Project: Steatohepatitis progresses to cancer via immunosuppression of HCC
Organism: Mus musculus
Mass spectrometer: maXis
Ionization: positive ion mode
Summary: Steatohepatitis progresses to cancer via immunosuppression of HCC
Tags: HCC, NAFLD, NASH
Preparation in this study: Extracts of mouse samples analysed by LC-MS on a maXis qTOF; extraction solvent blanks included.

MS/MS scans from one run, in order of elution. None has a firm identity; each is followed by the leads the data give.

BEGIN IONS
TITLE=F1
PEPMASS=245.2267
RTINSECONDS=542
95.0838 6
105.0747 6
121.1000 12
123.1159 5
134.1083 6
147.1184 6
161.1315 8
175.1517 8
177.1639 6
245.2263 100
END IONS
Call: Composition C18H29+; not identified further. This scan alone may not settle the call.

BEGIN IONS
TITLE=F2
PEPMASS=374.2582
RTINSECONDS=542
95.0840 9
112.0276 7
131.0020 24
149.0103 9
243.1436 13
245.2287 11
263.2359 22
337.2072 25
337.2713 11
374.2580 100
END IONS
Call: No formula scored well. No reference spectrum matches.

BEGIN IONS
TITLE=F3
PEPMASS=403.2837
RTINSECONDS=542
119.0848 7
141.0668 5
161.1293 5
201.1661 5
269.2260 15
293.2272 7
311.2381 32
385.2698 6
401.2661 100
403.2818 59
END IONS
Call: Tentative composition C25H39O4+.

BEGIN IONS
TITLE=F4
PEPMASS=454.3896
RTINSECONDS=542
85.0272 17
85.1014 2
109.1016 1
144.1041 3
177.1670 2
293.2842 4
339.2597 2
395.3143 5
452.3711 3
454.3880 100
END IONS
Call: Tentative composition C27H52NO4+.

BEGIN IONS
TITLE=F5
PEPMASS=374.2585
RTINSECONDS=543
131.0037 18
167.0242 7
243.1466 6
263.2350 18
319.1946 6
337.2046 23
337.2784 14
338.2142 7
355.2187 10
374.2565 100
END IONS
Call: No formula scored well. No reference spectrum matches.

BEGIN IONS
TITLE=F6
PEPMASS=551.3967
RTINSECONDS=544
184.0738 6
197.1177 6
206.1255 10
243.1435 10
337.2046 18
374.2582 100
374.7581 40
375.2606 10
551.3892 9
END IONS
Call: Tentative composition C31H56N2O4P+. This ion alone may not settle the call.
Annotated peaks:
- 184.0738: C5H15NO4P+

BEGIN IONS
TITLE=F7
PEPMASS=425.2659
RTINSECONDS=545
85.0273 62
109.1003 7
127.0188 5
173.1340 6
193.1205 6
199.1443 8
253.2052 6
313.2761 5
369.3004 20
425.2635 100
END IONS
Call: Composition C25H38NaO4+; not identified further. This ion alone may not settle the call.

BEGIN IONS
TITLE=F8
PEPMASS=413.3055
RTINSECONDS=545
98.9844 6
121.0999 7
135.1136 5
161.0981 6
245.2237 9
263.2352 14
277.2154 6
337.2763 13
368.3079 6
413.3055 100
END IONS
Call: Tentative composition C27H41O3+.
